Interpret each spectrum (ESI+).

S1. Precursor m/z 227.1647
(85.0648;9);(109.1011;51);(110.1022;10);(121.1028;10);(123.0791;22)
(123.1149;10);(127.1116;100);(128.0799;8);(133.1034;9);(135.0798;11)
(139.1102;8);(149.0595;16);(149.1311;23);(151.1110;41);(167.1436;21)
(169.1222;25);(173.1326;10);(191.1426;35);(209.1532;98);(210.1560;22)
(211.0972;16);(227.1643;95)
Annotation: C13H23O3+; most likely C13H22O3 as [M+H]+. No structure assigned. Retention time: 3.0 min.
Fragment ions: 85.0648: C5H9O+ | 109.1011: C8H13+ | 127.1116: C8H15O+ | 151.1110: C10H15O+ (loss of C3H8O2) | 167.1436: C11H19O+ (loss of C2H4O2) | 169.1222: C10H17O2+ (loss of C3H6O) | 173.1326: C13H17+ (loss of 3 H2O) | 191.1426: C13H19O+ (loss of 2 H2O) | 209.1532: C13H21O2+ (loss of H2O) | 227.1643: C13H23O3+ (precursor)
Structure candidates for C13H22O3 [M+H]+, most likely first: 19% 6,6-dimethyl-2,5,10-undecanetrione, CC(=O)CCCC(C)(C)C(=O)CCC(C)=O | 81% none of these

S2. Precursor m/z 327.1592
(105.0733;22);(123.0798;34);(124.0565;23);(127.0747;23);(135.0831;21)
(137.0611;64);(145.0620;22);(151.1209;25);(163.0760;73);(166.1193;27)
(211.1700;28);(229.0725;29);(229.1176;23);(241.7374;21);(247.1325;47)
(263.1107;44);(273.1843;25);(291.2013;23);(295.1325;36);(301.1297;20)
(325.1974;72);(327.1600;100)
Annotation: C20H23O4+; most likely C20H22O4 as [M+H]+. No structure assigned. Some main peaks are unassigned, so the spectrum may be mixed. Retention time: 3.0 min.

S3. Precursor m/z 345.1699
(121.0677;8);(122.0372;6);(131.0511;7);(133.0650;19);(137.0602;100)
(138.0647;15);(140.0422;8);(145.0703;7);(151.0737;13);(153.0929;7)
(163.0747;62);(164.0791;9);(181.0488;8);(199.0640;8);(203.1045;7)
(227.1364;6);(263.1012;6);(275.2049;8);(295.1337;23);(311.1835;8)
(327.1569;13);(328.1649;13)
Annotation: C20H25O5+; most likely C20H24O5 as [M+H]+. No structure assigned. A better scan would help confirm this. Retention time: 3.0 min.
Fragment ions: 133.0650: C9H9O+ | 137.0602: C8H9O2+ | 163.0747: C10H11O2+ | 181.0488: C9H9O4+ | 295.1337: C19H19O3+ (loss of CH6O2) | 328.1649: C20H24O4+•

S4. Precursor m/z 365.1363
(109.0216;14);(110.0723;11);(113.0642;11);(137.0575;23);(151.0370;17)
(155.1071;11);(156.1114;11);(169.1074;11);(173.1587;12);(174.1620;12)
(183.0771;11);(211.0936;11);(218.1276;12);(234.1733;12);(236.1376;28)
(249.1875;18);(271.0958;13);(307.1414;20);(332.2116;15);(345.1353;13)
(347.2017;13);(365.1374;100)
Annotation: Ion formula probably C20H22NaO5+. Another ion of the same compound would help confirm this. Retention time: 3.1 min.

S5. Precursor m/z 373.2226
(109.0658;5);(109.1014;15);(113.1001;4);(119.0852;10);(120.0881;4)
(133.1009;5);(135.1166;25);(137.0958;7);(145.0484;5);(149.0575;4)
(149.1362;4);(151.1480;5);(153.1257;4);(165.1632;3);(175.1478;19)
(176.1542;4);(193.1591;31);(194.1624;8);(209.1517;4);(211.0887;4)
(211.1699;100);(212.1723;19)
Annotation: Tentatively CC1=C(CCC(C)OC2OC(CO)C(O)C(O)C2O)C(C)(C)CC(=O)C1 or a related isomer (C19H32O7, [M+H]+). Likely class: Fatty Acyls. Retention time: 3.2 min.
Fragment ions: 109.0658: C7H9O+ | 109.1014: C8H13+ | 119.0852: C9H11+ | 133.1009: C10H13+ | 135.1166: C10H15+ | 137.0958: C9H13O+ | 151.1480: C11H19+ | 175.1478: C13H19+ | 193.1591: C13H21O+ | 211.1699: C13H23O2+
Structure candidates for C19H32O7 [M+H]+, most likely first: 54% CC1=C(CCC(C)OC2OC(CO)C(O)C(O)C2O)C(C)(C)CC(=O)C1 | 46% none of these

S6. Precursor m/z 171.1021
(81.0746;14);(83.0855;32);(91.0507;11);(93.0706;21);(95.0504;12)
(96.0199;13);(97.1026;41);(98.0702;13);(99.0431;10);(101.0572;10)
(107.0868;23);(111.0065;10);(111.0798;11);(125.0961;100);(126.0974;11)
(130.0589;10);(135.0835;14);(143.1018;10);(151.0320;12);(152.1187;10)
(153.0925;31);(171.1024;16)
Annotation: Ion formula C9H15O3+; adduct and structure open. A better scan would help confirm this. Retention time: 3.2 min.

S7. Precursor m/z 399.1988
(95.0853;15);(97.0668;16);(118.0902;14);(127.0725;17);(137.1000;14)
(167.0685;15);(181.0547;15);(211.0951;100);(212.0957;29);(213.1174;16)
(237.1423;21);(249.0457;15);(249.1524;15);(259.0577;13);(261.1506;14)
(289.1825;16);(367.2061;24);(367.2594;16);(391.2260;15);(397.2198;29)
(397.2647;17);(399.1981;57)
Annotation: Ion formula C18H32NaO8+; adduct and structure open. Another ion of the same compound would help confirm this. Retention time: 3.2 min.

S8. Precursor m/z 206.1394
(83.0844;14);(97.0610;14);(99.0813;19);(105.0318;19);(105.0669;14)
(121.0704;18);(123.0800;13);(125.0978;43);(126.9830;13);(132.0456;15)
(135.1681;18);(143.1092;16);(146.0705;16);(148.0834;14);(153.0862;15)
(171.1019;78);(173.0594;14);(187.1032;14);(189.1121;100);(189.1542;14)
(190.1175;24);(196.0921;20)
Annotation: Ion formula C9H20NO4+; adduct and structure open. Some main peaks are unassigned, so the spectrum may be mixed. Retention time: 3.2 min.

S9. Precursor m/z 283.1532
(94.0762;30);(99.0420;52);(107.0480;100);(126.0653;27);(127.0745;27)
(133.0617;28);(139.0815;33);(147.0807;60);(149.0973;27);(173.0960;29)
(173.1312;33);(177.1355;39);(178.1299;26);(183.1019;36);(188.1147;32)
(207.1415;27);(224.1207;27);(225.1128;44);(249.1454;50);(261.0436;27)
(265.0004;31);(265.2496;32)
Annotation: No formula scored well. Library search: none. Retention time: 3.2 min.

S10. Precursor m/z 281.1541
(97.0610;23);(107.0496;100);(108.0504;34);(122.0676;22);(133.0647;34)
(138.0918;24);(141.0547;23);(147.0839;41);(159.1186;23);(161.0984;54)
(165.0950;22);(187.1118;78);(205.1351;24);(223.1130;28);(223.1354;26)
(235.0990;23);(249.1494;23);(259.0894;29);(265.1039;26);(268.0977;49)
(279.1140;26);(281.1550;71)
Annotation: Ion formula probably C19H21O2+. Some main peaks are unassigned, so the spectrum may be mixed. Retention time: 3.2 min.

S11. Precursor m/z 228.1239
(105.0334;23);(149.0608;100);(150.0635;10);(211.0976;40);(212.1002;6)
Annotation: Ion formula C11H18NO4+; adduct and structure open. A better scan would help confirm this. Retention time: 3.3 min.

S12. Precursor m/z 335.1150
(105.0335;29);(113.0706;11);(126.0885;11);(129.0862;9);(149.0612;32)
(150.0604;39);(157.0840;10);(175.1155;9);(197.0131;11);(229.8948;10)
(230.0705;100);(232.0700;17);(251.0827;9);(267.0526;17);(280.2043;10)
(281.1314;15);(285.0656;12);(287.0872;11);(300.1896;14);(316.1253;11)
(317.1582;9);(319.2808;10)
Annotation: Neutral losses: C5H8 to 267.0526. Low-mass fragments fit 113.0706 C5H9N2O+. No formula scored well. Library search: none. Retention time: 3.3 min.

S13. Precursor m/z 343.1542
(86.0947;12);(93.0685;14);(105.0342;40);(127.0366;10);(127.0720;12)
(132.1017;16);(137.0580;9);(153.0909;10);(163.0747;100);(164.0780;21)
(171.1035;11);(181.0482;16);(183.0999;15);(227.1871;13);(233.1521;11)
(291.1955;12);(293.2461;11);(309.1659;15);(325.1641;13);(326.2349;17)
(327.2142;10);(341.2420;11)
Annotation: Neutral losses: H2S to 309.1659. No formula scored well. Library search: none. Retention time: 3.4 min.

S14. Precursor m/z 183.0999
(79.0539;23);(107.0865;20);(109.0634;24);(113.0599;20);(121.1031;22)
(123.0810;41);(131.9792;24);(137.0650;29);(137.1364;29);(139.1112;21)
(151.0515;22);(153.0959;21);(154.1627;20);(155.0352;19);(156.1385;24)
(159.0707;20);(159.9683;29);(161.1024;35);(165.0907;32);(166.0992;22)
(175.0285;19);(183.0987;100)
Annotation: Ion formula probably C6H11N6O+. A better scan would help confirm this. Some main peaks are unassigned, so the spectrum may be mixed. Retention time: 3.4 min.

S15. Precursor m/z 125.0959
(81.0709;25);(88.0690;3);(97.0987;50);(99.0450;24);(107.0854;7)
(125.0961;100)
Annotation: C8H13O+; most likely C8H12O as [M+H]+. No structure assigned. Retention time: 3.4 min.

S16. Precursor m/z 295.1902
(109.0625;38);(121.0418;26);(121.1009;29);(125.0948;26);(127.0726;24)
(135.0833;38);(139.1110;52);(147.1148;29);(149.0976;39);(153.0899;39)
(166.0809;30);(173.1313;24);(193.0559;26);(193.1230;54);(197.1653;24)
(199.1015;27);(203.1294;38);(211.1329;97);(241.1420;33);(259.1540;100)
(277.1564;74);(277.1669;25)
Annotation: Ion formula probably C17H27O4+. A better scan would help confirm this. Some main peaks are unassigned, so the spectrum may be mixed. Retention time: 3.4 min.

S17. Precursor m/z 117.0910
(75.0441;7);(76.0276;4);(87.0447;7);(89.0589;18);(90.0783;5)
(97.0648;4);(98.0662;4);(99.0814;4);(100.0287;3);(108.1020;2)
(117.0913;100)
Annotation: C6H13O2+; most likely C6H12O2 as [M+H]+. No structure assigned. Retention time: 3.4 min.
Fragment ions: 75.0441: C3H7O2+ (loss of C3H6) | 87.0447: C4H7O2+ (loss of C2H6) | 89.0589: C4H9O2+ (loss of C2H4) | 99.0814: C6H11O+ (loss of H2O) | 117.0913: C6H13O2+ (precursor)
Structure candidates for C6H12O2 [M+H]+, most likely first: 27% Butyl acetate, CCCCOC(C)=O | 8% ethyl butanoate, CCCC(=O)OCC | 5% Ethyl isobutyrate, CCOC(=O)C(C)C | 60% none of these

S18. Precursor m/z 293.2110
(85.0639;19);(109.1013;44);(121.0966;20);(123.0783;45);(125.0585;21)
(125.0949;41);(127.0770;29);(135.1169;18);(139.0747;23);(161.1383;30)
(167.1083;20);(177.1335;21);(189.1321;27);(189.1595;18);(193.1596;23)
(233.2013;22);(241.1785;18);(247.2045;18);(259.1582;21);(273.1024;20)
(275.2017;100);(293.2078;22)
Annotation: Ion formula C18H29O3+; adduct and structure open. Some main peaks are unassigned, so the spectrum may be mixed. Retention time: 3.5 min.

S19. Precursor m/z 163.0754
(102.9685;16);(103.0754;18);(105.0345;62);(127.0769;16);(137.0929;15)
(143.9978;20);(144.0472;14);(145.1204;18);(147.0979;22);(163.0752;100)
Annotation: Ion formula C10H11O2+; adduct and structure open. A better scan would help confirm this. Retention time: 3.5 min.

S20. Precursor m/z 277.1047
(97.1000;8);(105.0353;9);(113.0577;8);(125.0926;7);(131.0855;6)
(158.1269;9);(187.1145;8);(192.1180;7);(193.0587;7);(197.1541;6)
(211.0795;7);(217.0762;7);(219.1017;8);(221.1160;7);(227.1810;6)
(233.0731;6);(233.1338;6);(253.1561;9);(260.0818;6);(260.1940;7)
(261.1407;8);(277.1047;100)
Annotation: Ion formula probably C13H18NaO5+. Another ion of the same compound would help confirm this. Retention time: 3.5 min.

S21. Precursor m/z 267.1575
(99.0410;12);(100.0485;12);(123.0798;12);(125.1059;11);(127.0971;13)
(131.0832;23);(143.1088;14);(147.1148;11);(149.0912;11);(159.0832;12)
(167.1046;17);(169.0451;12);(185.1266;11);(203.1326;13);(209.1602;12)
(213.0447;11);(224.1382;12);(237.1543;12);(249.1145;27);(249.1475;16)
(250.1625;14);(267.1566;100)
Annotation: Ion formula probably C13H24NaO4+. A better scan would help confirm this. Retention time: 3.6 min.

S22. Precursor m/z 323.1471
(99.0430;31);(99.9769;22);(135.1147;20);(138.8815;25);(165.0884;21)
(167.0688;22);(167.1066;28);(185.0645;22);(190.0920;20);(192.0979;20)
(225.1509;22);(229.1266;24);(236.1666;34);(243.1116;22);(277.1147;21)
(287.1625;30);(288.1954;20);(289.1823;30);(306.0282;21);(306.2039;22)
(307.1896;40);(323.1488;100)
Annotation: Ion formula probably C15H24NaO6+. Another ion of the same compound would help confirm this. Some main peaks are unassigned, so the spectrum may be mixed. Retention time: 3.6 min.

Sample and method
Sample origin: Homo sapiens
MS platform: maXis
Preparation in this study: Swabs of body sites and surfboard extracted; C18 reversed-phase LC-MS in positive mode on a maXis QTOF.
Sample metadata: material: skin swab: Foot; method: C18 reversed phase, positive mode, maXis
Data set: Surferbiome Ireland
Repository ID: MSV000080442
